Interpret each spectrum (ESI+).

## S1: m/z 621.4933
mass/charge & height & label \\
67.0551 & 11.8 & C5H7+ \\
69.0707 & 15.5 & C5H9+ \\
71.0864 & 11.7 & C5H11+ \\
73.0292 & 25.1 & C3H5O2+ \\
81.0706 & 37.4 & C6H9+ \\
83.0862 & 34.9 & C6H11+ \\
89.0604 & 11.2 &  \\
95.0862 & 49.6 & C7H11+ \\
97.1018 & 53.0 & C7H13+ \\
109.1017 & 35.8 & C8H13+ \\
111.1174 & 37.0 & C8H15+ \\
123.1172 & 29.5 & C9H15+ \\
125.1327 & 18.5 & C9H17+ \\
137.1328 & 18.8 & C10H17+ \\
387.3988 & 50.4 &  \\
388.4018 & 16.5 &  \\
405.4094 & 100.0 &  \\
406.4128 & 30.1 &  \\
Identity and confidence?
The ion is C34H69O9+. Likely class: Fatty Acyls. RT = 20.7 min

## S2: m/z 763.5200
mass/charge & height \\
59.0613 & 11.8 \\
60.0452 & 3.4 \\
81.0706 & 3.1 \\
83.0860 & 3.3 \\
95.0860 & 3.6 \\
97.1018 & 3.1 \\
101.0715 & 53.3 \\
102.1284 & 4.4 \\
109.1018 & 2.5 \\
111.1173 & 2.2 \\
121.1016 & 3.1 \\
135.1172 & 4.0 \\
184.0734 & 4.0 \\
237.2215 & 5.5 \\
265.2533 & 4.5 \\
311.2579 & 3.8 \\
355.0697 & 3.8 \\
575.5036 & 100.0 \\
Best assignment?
Low-mass fragments fit 101.0715 C4H9N2O+, 59.0613 C2H7N2+. RT = 20.6 min

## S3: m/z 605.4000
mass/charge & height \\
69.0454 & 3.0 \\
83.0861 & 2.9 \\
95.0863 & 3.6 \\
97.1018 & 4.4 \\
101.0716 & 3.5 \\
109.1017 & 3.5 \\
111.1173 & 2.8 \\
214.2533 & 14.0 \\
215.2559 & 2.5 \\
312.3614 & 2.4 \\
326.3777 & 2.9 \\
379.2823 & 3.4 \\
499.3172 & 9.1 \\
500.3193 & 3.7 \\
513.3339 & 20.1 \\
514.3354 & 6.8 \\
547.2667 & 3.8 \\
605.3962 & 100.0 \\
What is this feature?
Low-mass fragments fit 111.1173 C8H15+, 109.1017 C8H13+, 101.0716 C4H9N2O+, 97.1018 C7H13+, 95.0863 C7H11+, 83.0861 C6H11+, 69.0454 C3H5N2+. RT = 20.9 min

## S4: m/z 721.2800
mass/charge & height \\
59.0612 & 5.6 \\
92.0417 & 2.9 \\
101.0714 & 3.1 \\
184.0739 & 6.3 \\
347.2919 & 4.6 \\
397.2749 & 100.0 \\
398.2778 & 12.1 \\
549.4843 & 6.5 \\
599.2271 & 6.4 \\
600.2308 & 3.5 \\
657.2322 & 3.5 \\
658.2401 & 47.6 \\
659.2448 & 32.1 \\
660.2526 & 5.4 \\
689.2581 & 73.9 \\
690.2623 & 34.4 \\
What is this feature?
Neutral losses: CH4O to 689.2581. Low-mass fragments fit 59.0612 C2H7N2+. RT = 20.7 min

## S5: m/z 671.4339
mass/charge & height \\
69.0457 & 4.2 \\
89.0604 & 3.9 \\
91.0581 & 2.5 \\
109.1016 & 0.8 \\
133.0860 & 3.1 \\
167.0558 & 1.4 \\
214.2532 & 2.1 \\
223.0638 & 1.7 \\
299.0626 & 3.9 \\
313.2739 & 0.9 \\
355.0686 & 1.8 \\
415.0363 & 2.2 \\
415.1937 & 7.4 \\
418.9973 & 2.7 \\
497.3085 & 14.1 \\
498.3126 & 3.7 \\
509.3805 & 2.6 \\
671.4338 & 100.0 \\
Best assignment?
Neutral losses: C6H10O5 to 509.3805. Low-mass fragments fit 109.1016 C8H13+, 89.0604 C4H9O2+, 69.0457 C3H5N2+. Commonly read as 89.0604 (polyethylene glycol unit), though other structures fit. RT = 20.7 min

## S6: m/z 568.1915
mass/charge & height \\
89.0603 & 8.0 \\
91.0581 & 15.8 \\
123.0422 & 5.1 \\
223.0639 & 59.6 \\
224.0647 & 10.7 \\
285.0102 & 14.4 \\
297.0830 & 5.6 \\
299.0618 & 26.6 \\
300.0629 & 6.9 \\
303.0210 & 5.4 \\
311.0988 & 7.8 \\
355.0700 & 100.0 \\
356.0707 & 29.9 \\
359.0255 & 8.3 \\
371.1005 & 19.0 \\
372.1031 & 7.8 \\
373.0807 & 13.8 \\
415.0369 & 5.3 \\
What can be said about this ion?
Reads as siloxane background ion. RT = 20.9 min

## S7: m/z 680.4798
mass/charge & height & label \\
89.0604 & 2.3 &  \\
133.0863 & 2.4 &  \\
256.2996 & 2.9 &  \\
292.0824 & 3.3 &  \\
306.0971 & 2.7 &  \\
310.0911 & 2.4 &  \\
320.0770 & 2.3 &  \\
338.0869 & 2.1 &  \\
403.1120 & 2.3 &  \\
439.2035 & 4.0 & C26H32O4P+ \\
495.2662 & 64.2 & C30H40O4P+ \\
496.2693 & 16.2 &  \\
551.3291 & 100.0 & C34H48O4P+ \\
552.3323 & 34.8 &  \\
607.3918 & 65.8 & C38H56O4P+ loss of C4H11N \\
608.3947 & 28.4 &  \\
663.4549 & 14.4 & C42H64O4P+ loss of NH3 \\
664.4555 & 6.9 &  \\
What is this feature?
[M+NH4]+ of C42H63O4P, probably Tris(2,4-di-tert-butylphenyl)phosphate, CC(C)(C)c1ccc(OP(=O)(Oc2ccc(C(C)(C)C)cc2C(C)(C)C)Oc2ccc(C(C)(C)C)cc2C(C)(C)C)c(C(C)(C)C)c1. Likely class: Organic phosphoric acids and derivatives. RT = 21.1 min.
Structure candidates for C42H63O4P [M+NH4]+, most likely first: Tris(2,4-di-tert-butylphenyl)phosphate, CC(C)(C)c1ccc(OP(=O)(Oc2ccc(C(C)(C)C)cc2C(C)(C)C)Oc2ccc(C(C)(C)C)cc2C(C)(C)C)c(C(C)(C)C)c1 79% | none of these 21%

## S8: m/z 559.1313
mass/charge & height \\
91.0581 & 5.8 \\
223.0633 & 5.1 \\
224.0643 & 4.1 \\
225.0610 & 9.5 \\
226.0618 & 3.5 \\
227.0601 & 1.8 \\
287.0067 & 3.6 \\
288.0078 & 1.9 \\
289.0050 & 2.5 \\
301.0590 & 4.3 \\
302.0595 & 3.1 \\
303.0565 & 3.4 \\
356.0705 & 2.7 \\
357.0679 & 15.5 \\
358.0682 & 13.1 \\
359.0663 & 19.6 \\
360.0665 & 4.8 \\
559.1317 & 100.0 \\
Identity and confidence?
Not annotated. RT = 20.9 min

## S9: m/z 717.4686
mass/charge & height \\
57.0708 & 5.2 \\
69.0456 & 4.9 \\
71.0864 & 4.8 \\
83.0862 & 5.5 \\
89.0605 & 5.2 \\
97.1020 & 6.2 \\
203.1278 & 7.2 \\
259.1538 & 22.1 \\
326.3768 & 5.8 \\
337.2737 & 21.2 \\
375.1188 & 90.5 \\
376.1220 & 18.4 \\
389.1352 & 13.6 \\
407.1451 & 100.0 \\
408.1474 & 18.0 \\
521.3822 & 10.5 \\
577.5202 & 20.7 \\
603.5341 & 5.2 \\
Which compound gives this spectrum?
Low-mass fragments fit 97.1020 C7H13+, 89.0605 C4H9O2+, 83.0862 C6H11+, 57.0708 C4H9+. RT = 20.8 min

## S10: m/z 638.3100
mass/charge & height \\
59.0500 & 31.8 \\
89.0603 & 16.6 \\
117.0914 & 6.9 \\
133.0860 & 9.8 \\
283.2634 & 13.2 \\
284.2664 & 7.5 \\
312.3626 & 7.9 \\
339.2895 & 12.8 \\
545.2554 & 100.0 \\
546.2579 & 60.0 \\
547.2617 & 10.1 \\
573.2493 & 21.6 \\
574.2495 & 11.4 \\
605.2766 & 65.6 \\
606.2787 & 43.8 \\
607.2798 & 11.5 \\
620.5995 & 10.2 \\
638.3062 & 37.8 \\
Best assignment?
Low-mass fragments fit 89.0603 C4H9O2+, 59.0500 C3H7O+. Commonly read as 89.0603 (polyethylene glycol unit), though other structures fit. RT = 20.8 min

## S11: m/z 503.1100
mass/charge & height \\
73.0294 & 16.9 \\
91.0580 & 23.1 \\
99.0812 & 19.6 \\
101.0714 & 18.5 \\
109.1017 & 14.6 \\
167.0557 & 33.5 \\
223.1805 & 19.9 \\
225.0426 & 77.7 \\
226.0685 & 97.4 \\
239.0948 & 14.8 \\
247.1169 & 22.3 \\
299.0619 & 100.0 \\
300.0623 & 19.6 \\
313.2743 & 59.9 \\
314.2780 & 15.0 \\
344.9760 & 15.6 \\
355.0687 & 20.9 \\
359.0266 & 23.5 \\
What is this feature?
Low-mass fragments fit 109.1017 C8H13+, 101.0714 C4H9N2O+, 99.0812 C6H11O+, 73.0294 C3H5O2+. RT = 21.0 min

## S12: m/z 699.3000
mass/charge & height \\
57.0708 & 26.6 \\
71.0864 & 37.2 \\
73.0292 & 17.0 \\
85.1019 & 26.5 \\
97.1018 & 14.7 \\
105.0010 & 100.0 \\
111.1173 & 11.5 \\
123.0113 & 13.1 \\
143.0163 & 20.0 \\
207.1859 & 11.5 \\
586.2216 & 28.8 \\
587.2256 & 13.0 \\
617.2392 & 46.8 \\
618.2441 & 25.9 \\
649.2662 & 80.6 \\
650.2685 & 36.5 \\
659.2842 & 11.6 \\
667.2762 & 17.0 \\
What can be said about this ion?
Neutral losses: CH4O to 667.2762. Low-mass fragments fit 111.1173 C8H15+, 97.1018 C7H13+, 85.1019 C6H13+, 73.0292 C3H5O2+, 71.0864 C5H11+, 57.0708 C4H9+. RT = 20.7 min

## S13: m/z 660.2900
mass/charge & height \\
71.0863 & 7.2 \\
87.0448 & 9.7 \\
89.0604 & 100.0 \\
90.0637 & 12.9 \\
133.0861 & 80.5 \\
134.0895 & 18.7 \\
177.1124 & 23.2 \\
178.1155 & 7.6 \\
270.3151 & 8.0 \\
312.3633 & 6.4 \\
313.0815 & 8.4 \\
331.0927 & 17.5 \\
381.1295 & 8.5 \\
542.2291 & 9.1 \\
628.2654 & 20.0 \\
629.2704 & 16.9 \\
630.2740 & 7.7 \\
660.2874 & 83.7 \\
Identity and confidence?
Neutral losses: CH4O to 628.2654. Low-mass fragments fit 89.0604 C4H9O2+, 87.0448 C4H7O2+, 71.0863 C5H11+. Commonly read as 89.0604 (polyethylene glycol unit), though other structures fit. RT = 20.6 min

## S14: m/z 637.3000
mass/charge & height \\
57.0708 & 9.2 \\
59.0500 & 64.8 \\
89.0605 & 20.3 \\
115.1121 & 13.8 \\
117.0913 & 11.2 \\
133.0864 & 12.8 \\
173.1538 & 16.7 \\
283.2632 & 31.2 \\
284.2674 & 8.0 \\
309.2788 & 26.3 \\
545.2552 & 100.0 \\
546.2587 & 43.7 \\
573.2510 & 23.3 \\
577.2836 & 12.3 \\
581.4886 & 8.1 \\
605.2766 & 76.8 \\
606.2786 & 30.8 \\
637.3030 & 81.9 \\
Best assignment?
Neutral losses: CH4O to 605.2766. Low-mass fragments fit 89.0605 C4H9O2+, 59.0500 C3H7O+, 57.0708 C4H9+. Commonly read as 89.0605 (polyethylene glycol unit), though other structures fit. Candidate ion formulas, none certain: C34H46NaO10+ (score 0.16, explains 82%). RT = 20.9 min

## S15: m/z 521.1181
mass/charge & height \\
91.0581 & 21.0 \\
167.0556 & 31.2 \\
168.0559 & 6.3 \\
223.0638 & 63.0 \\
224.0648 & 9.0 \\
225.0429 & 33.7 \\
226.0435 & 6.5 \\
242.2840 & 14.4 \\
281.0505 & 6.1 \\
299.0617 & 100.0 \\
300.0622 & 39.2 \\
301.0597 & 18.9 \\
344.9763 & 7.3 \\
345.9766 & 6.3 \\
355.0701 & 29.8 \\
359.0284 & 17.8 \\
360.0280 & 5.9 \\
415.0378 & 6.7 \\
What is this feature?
Reads as siloxane background ion. RT = 20.9 min

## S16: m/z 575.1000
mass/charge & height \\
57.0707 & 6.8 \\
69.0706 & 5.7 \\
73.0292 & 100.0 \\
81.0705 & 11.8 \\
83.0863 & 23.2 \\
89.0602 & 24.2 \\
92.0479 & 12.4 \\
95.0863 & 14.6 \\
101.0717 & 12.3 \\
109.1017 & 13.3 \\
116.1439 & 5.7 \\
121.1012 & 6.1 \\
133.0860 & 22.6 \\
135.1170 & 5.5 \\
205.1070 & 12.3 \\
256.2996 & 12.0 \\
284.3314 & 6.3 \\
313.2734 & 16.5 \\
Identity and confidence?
Low-mass fragments fit 135.1170 C10H15+, 121.1012 C9H13+, 116.1439 C7H18N+, 109.1017 C8H13+, 101.0717 C4H9N2O+, 95.0863 C7H11+, 89.0602 C4H9O2+, 83.0863 C6H11+, 81.0705 C6H9+, 73.0292 C3H5O2+, 69.0706 C5H9+, 57.0707 C4H9+. Commonly read as 89.0602 (polyethylene glycol unit), though other structures fit. Candidate ion formulas, none certain: C21H23N2O17+ (score 0.16, explains 86%). RT = 21.1 min

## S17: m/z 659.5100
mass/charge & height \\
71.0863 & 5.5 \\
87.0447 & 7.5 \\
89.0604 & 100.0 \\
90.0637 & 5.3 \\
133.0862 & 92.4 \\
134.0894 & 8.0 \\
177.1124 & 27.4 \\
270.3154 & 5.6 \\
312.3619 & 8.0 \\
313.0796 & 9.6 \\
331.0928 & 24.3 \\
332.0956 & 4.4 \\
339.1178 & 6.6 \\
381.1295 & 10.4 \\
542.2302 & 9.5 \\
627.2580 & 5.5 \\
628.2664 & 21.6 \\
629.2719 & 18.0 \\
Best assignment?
Low-mass fragments fit 89.0604 C4H9O2+, 87.0447 C4H7O2+, 71.0863 C5H11+. Commonly read as 89.0604 (polyethylene glycol unit), though other structures fit. RT = 20.7 min

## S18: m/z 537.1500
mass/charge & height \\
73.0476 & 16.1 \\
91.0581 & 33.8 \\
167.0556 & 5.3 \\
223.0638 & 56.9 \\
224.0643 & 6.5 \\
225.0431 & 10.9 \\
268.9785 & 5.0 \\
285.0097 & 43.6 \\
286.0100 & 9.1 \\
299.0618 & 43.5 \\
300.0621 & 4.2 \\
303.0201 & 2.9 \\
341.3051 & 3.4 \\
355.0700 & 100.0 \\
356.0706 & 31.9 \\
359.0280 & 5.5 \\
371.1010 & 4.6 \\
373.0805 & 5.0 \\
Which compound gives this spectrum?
Reads as siloxane background ion. RT = 21.0 min

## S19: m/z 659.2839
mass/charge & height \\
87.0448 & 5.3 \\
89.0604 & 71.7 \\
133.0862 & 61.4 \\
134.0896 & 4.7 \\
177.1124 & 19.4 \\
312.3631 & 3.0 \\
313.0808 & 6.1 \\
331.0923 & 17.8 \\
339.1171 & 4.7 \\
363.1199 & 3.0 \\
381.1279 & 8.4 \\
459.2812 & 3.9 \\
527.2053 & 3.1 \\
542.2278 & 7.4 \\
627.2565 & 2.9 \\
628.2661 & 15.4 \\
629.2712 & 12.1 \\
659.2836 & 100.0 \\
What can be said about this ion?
Low-mass fragments fit 89.0604 C4H9O2+, 87.0448 C4H7O2+. Commonly read as 89.0604 (polyethylene glycol unit), though other structures fit. RT = 20.7 min

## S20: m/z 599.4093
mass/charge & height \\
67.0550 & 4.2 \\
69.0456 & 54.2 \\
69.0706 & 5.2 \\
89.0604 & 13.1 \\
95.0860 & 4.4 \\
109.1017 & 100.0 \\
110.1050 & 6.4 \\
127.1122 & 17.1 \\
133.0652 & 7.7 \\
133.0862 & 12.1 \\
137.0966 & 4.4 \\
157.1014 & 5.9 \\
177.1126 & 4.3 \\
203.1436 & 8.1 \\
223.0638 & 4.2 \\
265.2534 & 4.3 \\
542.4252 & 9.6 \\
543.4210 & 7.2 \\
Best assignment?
Low-mass fragments fit 157.1014 C12H13+, 109.1017 C8H13+, 89.0604 C4H9O2+, 69.0706 C5H9+, 69.0456 C3H5N2+. RT = 21.1 min

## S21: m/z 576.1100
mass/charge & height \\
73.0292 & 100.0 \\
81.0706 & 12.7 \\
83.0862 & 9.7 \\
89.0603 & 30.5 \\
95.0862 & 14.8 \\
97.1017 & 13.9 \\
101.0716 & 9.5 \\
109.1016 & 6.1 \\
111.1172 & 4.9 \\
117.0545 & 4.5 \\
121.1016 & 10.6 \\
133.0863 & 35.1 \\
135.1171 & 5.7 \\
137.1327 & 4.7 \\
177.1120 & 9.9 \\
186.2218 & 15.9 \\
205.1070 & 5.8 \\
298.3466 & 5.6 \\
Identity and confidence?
Low-mass fragments fit 135.1171 C10H15+, 121.1016 C9H13+, 109.1016 C8H13+, 101.0716 C4H9N2O+, 97.1017 C7H13+, 95.0862 C7H11+, 89.0603 C4H9O2+, 83.0862 C6H11+, 81.0706 C6H9+, 73.0292 C3H5O2+. Commonly read as 89.0603 (polyethylene glycol unit), though other structures fit. RT = 21.0 min

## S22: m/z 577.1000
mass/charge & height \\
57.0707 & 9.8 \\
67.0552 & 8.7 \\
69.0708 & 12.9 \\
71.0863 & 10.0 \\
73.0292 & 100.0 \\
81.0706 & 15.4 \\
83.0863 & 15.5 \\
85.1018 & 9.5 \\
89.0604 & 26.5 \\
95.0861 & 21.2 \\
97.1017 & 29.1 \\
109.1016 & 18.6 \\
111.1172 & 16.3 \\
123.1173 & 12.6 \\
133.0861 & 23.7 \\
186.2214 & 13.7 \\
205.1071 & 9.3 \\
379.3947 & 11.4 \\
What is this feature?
Low-mass fragments fit 123.1173 C9H15+, 111.1172 C8H15+, 109.1016 C8H13+, 97.1017 C7H13+, 95.0861 C7H11+, 89.0604 C4H9O2+, 85.1018 C6H13+, 83.0863 C6H11+, 81.0706 C6H9+, 73.0292 C3H5O2+, 71.0863 C5H11+, 69.0708 C5H9+, 67.0552 C5H7+, 57.0707 C4H9+. Commonly read as 89.0604 (polyethylene glycol unit), though other structures fit. Candidate ion formulas, none certain: C29H21O13+ (score 0.28, explains 91%); C17H25N2O20+ (score 0.23, explains 91%). RT = 21.1 min

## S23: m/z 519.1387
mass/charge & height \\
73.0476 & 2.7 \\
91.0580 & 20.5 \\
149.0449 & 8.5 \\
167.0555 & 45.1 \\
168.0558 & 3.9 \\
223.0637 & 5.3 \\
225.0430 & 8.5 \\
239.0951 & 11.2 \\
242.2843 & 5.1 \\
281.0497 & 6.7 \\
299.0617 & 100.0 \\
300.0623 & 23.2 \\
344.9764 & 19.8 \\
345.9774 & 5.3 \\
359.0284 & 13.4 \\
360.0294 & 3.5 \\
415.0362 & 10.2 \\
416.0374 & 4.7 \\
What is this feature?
Reads as siloxane background ion. RT = 20.9 min

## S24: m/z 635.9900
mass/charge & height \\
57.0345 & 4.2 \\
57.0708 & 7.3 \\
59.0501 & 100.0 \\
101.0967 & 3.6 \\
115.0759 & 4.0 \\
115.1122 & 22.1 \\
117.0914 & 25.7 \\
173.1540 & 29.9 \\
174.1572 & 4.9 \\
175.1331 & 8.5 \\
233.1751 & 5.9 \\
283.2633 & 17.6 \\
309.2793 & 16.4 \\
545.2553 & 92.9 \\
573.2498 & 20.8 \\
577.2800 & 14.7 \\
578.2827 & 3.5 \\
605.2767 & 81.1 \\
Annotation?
Low-mass fragments fit 59.0501 C3H7O+, 57.0708 C4H9+. RT = 20.6 min

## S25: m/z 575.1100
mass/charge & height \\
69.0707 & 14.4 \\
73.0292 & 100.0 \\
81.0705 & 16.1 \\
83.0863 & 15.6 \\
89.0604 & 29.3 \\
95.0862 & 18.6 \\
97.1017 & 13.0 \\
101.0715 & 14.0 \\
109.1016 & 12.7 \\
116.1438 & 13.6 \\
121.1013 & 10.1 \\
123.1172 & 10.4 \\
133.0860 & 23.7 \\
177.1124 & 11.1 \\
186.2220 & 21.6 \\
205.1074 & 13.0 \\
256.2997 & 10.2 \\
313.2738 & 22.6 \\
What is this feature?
Low-mass fragments fit 123.1172 C9H15+, 121.1013 C9H13+, 116.1438 C7H18N+, 109.1016 C8H13+, 101.0715 C4H9N2O+, 97.1017 C7H13+, 95.0862 C7H11+, 89.0604 C4H9O2+, 83.0863 C6H11+, 81.0705 C6H9+, 73.0292 C3H5O2+, 69.0707 C5H9+. Commonly read as 89.0604 (polyethylene glycol unit), though other structures fit. RT = 20.9 min

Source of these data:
Source: Nostoc punctiforme
Mass spectrometer: Q Exactive
Preparation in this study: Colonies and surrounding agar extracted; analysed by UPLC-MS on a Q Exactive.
Strain: ATCC 29133 (PCC 73102)
Extract: colony and surrounding agar
Genotype: wild type
Project: Nostoc punctiforme ATCC 29133
